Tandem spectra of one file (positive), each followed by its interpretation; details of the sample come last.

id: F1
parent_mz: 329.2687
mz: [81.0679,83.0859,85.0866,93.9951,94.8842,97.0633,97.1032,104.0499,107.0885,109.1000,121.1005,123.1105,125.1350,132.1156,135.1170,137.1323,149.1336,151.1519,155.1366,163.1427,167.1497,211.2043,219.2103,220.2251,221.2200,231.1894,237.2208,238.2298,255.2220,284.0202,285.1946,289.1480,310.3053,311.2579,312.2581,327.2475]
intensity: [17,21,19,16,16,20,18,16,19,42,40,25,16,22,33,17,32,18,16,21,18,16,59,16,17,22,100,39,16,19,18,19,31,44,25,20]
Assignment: Ion formula probably C19H37O4+. This scan alone may not settle the call. Some main peaks are unassigned, so the spectrum may be mixed. Retention time: 6.8 min.

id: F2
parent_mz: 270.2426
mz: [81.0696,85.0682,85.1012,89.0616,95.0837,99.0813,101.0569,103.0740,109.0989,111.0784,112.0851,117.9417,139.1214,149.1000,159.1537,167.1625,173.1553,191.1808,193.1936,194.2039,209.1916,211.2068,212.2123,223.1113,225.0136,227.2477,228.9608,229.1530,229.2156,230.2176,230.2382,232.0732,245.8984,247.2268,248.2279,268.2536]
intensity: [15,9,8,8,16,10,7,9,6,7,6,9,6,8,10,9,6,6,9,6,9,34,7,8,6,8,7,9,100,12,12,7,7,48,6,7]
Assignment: Fragments with one fitting formula: 99.0813 C6H11O+, 85.1012 C6H13+, 81.0696 C6H9+. Retention time: 7.1 min.

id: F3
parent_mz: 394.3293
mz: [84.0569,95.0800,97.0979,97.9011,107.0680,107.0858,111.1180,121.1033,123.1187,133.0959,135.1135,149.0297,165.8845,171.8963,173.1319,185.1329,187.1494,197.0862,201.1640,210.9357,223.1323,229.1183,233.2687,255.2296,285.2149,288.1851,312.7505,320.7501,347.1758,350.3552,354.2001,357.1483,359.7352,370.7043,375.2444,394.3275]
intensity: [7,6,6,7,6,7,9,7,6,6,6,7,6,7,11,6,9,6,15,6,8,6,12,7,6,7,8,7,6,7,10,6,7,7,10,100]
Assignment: Ion formula probably C22H45NNaO3+. Another ion of the same compound would help confirm this. Retention time: 7.2 min.

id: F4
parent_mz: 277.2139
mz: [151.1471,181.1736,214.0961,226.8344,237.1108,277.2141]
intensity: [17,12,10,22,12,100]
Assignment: Ion formula probably C16H30NaO2+. Another ion of the same compound would help confirm this. Retention time: 7.3 min.

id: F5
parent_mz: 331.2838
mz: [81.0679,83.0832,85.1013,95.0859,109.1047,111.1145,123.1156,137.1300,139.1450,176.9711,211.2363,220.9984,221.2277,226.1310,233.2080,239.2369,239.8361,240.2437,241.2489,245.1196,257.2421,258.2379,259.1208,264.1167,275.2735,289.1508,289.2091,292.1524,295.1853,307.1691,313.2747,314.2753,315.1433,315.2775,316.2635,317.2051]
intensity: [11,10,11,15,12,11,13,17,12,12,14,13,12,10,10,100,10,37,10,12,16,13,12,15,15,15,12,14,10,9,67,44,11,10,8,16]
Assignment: Fragments with one fitting formula: 95.0859 C7H11+, 85.1013 C6H13+. Retention time: 7.3 min.

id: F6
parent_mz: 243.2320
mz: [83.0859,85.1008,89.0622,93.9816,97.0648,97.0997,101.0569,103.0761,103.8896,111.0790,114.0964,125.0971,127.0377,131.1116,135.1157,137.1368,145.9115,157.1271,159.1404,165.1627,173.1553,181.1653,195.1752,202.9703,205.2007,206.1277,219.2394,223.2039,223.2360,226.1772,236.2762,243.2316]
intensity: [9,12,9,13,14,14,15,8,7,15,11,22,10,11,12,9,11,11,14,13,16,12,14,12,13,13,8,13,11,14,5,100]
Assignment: Ion formula probably C15H31O2+. This scan alone may not settle the call. Retention time: 7.4 min.

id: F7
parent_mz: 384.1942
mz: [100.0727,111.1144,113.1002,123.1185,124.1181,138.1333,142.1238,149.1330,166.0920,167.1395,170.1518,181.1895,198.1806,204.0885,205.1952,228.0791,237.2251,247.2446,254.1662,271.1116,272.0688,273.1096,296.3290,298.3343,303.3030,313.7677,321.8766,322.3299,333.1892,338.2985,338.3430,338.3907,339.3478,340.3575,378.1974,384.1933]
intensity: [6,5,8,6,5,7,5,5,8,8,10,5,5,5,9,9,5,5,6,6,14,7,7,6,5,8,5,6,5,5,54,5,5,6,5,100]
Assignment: Ion formula probably C24H27NNaO2+. Another ion of the same compound would help confirm this. Retention time: 7.4 min.

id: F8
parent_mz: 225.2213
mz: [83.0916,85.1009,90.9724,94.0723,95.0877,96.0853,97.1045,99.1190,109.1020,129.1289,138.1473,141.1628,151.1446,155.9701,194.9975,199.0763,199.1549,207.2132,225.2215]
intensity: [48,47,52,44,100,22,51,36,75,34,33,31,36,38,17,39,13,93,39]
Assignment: Fragments with one fitting formula: 141.1628 C10H21+, 109.1020 C8H13+, 85.1009 C6H13+. Retention time: 7.4 min.

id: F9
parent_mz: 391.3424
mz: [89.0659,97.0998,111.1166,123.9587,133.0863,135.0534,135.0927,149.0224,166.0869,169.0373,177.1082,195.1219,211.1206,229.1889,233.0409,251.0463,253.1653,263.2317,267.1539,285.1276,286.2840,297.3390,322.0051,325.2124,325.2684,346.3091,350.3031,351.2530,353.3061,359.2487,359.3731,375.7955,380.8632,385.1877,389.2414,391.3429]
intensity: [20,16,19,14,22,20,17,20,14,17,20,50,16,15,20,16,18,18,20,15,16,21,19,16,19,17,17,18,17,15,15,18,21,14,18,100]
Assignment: Fragments with one fitting formula: 133.0863 C6H13O3+, 111.1166 C8H15+. Possible markers: 133.0863 (polyethylene glycol unit). Retention time: 7.5 min.

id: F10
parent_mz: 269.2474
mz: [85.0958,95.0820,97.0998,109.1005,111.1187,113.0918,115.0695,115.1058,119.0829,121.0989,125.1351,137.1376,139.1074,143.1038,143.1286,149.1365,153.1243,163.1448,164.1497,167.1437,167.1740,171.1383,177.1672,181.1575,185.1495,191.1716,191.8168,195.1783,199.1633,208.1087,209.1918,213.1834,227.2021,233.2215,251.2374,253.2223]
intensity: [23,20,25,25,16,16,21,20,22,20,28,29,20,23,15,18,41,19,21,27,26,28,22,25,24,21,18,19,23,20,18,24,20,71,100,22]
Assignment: Mass differences fit C4H8 to 213.1834. Fragments with one fitting formula: 167.1437 C11H19O+, 109.1005 C8H13+. Retention time: 7.6 min.

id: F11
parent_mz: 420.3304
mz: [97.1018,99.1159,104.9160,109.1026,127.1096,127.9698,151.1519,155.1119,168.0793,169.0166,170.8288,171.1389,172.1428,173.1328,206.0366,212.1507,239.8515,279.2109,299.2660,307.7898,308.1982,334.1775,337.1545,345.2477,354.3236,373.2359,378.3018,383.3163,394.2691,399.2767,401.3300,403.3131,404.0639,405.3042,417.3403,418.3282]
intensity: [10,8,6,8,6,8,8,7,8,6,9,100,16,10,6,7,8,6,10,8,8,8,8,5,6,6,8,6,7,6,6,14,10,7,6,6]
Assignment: Fragments with one fitting formula: 173.1328 C13H17+, 171.1389 C10H19O2+, 99.1159 C7H15+, 97.1018 C7H13+. Retention time: 7.6 min.

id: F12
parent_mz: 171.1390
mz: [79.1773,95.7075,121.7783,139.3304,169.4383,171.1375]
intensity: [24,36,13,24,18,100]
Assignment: Ion formula probably C10H19O2+. May be an in-source fragment. Retention time: 7.6 min.

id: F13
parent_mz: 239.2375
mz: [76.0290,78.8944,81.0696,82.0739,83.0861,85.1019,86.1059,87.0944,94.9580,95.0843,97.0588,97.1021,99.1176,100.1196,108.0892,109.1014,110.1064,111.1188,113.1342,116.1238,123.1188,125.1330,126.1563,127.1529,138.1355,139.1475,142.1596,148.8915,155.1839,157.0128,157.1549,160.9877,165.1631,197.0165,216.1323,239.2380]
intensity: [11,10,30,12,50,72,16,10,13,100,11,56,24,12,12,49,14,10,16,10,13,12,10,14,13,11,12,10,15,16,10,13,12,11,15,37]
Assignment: The ion is C16H31O+. This scan alone may not settle the call. Retention time: 7.8 min.

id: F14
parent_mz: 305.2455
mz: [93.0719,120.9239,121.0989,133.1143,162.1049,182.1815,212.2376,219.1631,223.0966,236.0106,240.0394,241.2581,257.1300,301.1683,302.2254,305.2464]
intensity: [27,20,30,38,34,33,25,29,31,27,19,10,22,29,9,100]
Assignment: Ion formula probably C18H34NaO2+. Another ion of the same compound would help confirm this. Some main peaks are unassigned, so the spectrum may be mixed. Retention time: 7.9 min.

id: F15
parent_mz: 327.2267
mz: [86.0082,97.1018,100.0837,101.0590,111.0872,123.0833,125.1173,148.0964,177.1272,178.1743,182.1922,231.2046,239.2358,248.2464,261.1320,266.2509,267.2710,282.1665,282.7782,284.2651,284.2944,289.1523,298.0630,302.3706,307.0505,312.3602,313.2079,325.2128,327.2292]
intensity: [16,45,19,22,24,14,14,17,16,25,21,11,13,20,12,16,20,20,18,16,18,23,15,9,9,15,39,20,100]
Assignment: Mass differences fit C2H7N to 282.1665. Fragments with one fitting formula: 148.0964 C6H14NO3+, 97.1018 C7H13+. Retention time: 7.9 min.

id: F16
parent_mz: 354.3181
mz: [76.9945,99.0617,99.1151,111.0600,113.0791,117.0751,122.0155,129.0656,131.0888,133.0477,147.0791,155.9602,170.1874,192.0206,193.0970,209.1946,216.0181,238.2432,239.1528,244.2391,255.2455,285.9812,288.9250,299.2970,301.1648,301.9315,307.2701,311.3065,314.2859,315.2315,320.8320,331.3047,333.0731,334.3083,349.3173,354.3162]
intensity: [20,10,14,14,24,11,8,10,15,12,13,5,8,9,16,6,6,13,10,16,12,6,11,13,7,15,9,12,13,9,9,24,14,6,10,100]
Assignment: Mass differences fit HF to 334.3083. Fragments with one fitting formula: 129.0656 C5H9N2O2+. Retention time: 8.1 min.

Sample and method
Organism or sample type: Homo sapiens
Instrument: maXis
Extract: ethanol-water (1:1)
Clinical group: healthy
Method: C18 reverse phase, ESI positive, maXis
Material: hand skin swab
Dataset: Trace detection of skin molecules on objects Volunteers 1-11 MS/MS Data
Keywords: proteomics
